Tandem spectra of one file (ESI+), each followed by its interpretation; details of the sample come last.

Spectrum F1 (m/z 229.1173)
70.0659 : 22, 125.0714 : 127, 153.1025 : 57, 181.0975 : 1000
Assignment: Low-mass fragments fit 153.1025 C8H13N2O+, 125.0714 C6H9N2O+. No confident formula. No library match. It comes off at 5.6 min.

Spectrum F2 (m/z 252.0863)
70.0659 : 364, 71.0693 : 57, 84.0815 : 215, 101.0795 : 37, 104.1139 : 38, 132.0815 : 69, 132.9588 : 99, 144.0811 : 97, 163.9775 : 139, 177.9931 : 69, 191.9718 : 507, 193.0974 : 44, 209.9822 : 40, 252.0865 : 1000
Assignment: Low-mass fragments fit 144.0811 C10H10N+, 132.0815 C9H10N+, 84.0815 C5H10N+. Possible markers: 84.0815 (lysine or pipecolate immonium). No confident formula. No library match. It comes off at 5.6 min.

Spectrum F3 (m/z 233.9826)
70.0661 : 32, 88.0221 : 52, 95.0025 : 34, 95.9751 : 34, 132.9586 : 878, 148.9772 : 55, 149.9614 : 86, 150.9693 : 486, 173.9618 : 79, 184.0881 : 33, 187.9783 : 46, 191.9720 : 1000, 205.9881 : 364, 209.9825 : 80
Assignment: Likely inorganic or metal-containing ion. (p = 0.80). It comes off at 5.6 min.

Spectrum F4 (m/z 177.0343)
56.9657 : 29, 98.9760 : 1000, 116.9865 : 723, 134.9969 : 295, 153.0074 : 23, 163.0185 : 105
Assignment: Likely calcium adduct ion: CaC7H9N2O+. (p = 0.73). It comes off at 5.6 min.

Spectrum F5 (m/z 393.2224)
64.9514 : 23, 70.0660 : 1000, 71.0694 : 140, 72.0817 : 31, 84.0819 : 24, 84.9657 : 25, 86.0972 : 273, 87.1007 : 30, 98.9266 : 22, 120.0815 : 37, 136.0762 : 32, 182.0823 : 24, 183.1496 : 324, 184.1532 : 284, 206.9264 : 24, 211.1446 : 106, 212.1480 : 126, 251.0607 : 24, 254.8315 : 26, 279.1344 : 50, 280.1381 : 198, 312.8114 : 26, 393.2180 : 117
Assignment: C20H30N3O5+; most likely C20H29N3O5 as [M+H]+. No structure assigned. The selected precursor is its M+1 isotope peak. (p = 0.87). It comes off at 5.7 min.

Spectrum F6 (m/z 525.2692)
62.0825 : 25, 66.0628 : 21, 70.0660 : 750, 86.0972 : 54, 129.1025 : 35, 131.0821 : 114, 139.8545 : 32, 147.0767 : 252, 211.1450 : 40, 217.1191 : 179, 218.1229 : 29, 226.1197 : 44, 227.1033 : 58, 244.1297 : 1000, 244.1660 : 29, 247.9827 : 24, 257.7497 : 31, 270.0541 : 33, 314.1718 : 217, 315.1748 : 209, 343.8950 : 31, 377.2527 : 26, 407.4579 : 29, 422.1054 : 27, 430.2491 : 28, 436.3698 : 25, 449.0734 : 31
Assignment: Tentative composition C23H37N6O8+. A better scan would help confirm this. (p = 0.60). It comes off at 5.7 min.
Peaks: 315.1748 = C21H21N3+•; 314.1718 = C14H24N3O5+; 244.1297 = C10H18N3O4+; 227.1033 = C10H15N2O4+; 226.1197 = C10H16N3O3+; 217.1191 = C9H17N2O4+; 147.0767 = C5H11N2O3+; 131.0821 = C5H11N2O2+; 86.0972 = C5H12N+; 70.0660 = C4H8N+

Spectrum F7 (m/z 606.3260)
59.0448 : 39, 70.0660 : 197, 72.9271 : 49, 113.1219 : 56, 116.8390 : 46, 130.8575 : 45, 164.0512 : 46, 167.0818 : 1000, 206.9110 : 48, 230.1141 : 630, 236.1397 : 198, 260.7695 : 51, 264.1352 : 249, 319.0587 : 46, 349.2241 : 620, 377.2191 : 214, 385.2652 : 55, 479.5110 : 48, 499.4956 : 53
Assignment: Low-mass fragments fit 167.0818 C8H11N2O2+. Ranked ion formulas (unconfirmed): C28H44N7O8+ 0.10. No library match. It comes off at 5.8 min.

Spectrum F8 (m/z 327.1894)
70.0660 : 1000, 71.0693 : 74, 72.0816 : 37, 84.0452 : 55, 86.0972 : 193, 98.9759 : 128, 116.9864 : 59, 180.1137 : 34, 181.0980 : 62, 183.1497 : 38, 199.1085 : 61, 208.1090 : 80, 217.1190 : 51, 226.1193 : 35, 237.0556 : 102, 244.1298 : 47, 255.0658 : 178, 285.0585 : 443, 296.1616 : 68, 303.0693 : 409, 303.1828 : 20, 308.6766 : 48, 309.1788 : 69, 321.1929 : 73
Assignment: Low-mass fragments fit 86.0972 C5H12N+, 84.0452 C4H6NO+. Possible markers: 86.0972 (leucine or isoleucine immonium). No confident formula. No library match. It comes off at 5.8 min.

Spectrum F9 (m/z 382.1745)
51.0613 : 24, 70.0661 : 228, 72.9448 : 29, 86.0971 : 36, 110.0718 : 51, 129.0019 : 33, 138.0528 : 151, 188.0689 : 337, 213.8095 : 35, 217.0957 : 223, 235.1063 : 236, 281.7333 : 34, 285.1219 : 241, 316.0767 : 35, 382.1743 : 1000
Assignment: Tentatively Pro-Pro-Phe, O=C(O)C(Cc1ccccc1)NC(=O)C1CCCN1C(=O)C1CCCN1 or a related isomer (C19H25N3O4, [M+Na]+). (p = 0.52). It comes off at 5.8 min.
Peaks: 382.1743 = precursor; 285.1219 = C14H18N2NaO3+ (loss of C5H7NO); 235.1063 = C10H16N2NaO3+; 217.0957 = C10H14N2NaO2+; 188.0689 = C9H11NNaO2+; 138.0528 = C5H9NNaO2+; 110.0718 = C5H8N3+; 86.0971 = C5H12N+; 70.0661 = C4H8N+
Possible structures for C19H25N3O4 [M+Na]+ (probability): Pro-Pro-Phe, O=C(O)C(Cc1ccccc1)NC(=O)C1CCCN1C(=O)C1CCCN1 0.49; not listed 0.51

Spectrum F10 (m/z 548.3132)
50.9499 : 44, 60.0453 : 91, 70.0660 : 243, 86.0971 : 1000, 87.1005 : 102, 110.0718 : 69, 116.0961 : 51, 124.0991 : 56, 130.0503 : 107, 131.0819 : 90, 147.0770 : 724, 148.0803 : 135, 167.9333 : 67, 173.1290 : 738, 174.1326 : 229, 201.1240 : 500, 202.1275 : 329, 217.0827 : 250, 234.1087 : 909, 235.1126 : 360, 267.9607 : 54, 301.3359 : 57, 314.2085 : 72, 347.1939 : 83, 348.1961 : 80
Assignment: C23H43N6O9+; most likely C23H42N6O9 as [M+H]+. No structure assigned. The selected precursor is its M+1 isotope peak. (p = 0.73). It comes off at 5.9 min.

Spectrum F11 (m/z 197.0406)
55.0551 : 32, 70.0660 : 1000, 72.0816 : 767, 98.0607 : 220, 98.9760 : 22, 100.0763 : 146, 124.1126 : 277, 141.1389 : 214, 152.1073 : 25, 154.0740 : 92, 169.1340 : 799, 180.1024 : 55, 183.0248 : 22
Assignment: Likely inorganic or metal-containing ion. A better scan would help confirm this. (p = 0.78). It comes off at 5.9 min.

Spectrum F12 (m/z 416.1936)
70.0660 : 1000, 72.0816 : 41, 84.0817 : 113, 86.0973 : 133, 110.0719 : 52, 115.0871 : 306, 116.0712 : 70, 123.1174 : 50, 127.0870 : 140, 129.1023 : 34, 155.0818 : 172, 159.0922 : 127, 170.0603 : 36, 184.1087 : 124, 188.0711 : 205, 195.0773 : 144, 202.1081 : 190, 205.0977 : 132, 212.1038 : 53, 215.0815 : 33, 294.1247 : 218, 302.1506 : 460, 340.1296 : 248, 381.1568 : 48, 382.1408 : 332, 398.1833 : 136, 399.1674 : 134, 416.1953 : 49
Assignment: [M+H]+ of C20H25N5O5; probably NC(=O)CC(N)C(=O)N1CCCC1C(=O)NC(Cc1c[nH]c2ccccc12)C(=O)O or a near isomer. Likely class: Carboxylic acids and derivatives. (p = 0.70). It comes off at 5.9 min.
Peaks: 416.1953 = precursor; 399.1674 = C20H23N4O5+ (loss of NH3); 398.1833 = C20H24N5O4+ (loss of H2O); 381.1568 = C20H21N4O4+ (loss of H2O + NH3); 340.1296 = C18H18N3O4+ (loss of C2H8N2O); 302.1506 = C16H20N3O3+; 294.1247 = C17H16N3O2+; 212.1038 = C9H14N3O3+; 205.0977 = C11H13N2O2+; 202.1081 = C9H16NO4+; 195.0773 = C9H11N2O3+; 188.0711 = C11H10NO2+; 184.1087 = C8H14N3O2+; 159.0922 = C10H11N2+; 155.0818 = C7H11N2O2+; 127.0870 = C6H11N2O+; 123.1174 = C9H15+; 116.0712 = C5H10NO2+; 115.0871 = C5H11N2O+; 110.0719 = C5H8N3+; 86.0973 = C5H12N+; 84.0817 = C5H10N+; 72.0816 = C4H10N+; 70.0660 = C4H8N+
Possible structures for C20H25N5O5 [M+H]+ (probability): NC(=O)CC(N)C(=O)N1CCCC1C(=O)NC(Cc1c[nH]c2ccccc12)C(=O)O 0.70; not listed 0.30

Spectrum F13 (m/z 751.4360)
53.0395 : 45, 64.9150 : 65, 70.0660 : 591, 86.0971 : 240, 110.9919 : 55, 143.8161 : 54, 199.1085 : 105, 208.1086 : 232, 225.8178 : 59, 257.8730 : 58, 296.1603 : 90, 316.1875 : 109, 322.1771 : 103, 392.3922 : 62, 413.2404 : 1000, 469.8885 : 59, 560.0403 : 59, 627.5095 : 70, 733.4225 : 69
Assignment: C35H59N8O10+; most likely C35H58N8O10 as [M+H]+. No structure assigned. Likely class: Polypeptides. (p = 0.88). It comes off at 5.9 min.
Peaks: 322.1771 = C16H24N3O4+; 316.1875 = C14H26N3O5+; 208.1086 = C10H14N3O2+; 199.1085 = C9H15N2O3+; 110.9919 = CH3O6+; 86.0971 = C5H12N+; 70.0660 = C4H8N+; 53.0395 = C4H5+

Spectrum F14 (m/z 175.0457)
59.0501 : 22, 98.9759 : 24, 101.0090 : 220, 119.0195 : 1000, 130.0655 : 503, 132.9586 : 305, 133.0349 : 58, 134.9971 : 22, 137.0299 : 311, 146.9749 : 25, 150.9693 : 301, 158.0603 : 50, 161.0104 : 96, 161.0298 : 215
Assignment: Likely inorganic or metal-containing ion. A better scan would help confirm this. (p = 0.78). It comes off at 5.9 min.

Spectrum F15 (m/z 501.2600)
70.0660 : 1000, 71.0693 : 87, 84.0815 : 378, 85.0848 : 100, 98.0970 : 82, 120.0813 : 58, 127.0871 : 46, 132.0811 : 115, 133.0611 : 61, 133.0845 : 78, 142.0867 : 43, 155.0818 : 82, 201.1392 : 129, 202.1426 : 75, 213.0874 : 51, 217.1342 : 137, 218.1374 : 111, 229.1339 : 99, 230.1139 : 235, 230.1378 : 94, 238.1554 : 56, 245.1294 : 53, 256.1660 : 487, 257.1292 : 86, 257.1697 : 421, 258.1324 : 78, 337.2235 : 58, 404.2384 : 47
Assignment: Low-mass fragments fit 155.0818 C7H11N2O2+, 132.0811 C9H10N+, 120.0813 C8H10N+, 98.0970 C6H12N+, 84.0815 C5H10N+. Possible markers: 84.0815 (lysine or pipecolate immonium). No confident formula. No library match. It comes off at 5.9 min.

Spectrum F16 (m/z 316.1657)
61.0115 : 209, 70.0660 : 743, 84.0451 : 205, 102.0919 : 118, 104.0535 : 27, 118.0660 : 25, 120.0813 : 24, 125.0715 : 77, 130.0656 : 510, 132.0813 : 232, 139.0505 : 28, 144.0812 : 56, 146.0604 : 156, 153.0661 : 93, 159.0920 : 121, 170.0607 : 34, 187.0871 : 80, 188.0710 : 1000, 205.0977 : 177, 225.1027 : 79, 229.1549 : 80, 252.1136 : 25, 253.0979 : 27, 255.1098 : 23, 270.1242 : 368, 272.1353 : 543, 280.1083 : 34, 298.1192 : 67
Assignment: Losses from the precursor: C2H6O to 270.1242. Low-mass fragments fit 159.0920 C10H11N2+, 153.0661 C7H9N2O2+, 144.0812 C10H10N+, 132.0813 C9H10N+, 130.0656 C9H8N+, 125.0715 C6H9N2O+, 102.0919 C5H12NO+, 84.0451 C4H6NO+. Possible markers: 130.0656 (indole methylene), 84.0451 (glutamate or glutamine fragment). No confident formula. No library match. It comes off at 6.0 min.

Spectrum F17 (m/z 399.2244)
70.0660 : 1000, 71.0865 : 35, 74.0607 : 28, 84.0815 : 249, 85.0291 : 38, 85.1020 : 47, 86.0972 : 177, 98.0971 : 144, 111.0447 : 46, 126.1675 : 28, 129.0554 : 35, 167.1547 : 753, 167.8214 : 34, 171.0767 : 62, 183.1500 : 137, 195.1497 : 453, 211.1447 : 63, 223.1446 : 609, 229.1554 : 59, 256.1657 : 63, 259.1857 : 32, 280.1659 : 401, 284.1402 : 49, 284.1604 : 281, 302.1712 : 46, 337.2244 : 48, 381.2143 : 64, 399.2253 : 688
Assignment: C18H31N4O6+; most likely C18H30N4O6 as [M+H]+. No structure assigned. (p = 0.89). It comes off at 6.0 min.
Peaks: 399.2253 = precursor; 381.2143 = C18H29N4O5+ (loss of H2O); 337.2244 = C17H29N4O3+ (loss of CH2O3); 302.1712 = C13H24N3O5+ (loss of C5H7NO); 284.1402 = C16H18N3O2+; 280.1659 = C14H22N3O3+; 256.1657 = C12H22N3O3+; 229.1554 = C11H21N2O3+; 223.1446 = C12H19N2O2+; 211.1447 = C11H19N2O2+; 195.1497 = C11H19N2O+; 183.1500 = C10H19N2O+; 171.0767 = C7H11N2O3+; 167.1547 = C10H19N2+; 111.0447 = C6H7O2+; 98.0971 = C6H12N+; 86.0972 = C5H12N+; 85.1020 = C6H13+; 84.0815 = C5H10N+; 70.0660 = C4H8N+

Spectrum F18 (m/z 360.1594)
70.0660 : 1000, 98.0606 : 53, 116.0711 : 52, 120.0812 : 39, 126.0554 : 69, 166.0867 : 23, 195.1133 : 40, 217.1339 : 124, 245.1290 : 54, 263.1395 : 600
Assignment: Low-mass fragments fit 126.0554 C6H8NO2+, 116.0711 C5H10NO2+, 98.0606 C5H8NO+. No confident formula. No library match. It comes off at 6.0 min.

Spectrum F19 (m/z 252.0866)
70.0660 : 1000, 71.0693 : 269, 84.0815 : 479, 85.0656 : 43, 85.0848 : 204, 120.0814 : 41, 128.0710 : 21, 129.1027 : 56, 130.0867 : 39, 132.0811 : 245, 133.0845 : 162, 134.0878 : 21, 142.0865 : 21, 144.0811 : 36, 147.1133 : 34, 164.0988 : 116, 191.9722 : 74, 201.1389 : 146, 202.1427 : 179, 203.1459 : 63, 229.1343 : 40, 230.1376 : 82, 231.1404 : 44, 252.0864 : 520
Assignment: Low-mass fragments fit 132.0811 C9H10N+, 84.0815 C5H10N+. Possible markers: 84.0815 (lysine or pipecolate immonium). No confident formula. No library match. It comes off at 6.0 min.

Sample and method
Organism or sample type: Pseudomonas baetica
Acquired on: Q Exactive
Preparation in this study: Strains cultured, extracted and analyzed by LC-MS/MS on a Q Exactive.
Sample metadata: strain: 04-6(1)
Data set: Tiny Earth JGI strains Batch 1
Repository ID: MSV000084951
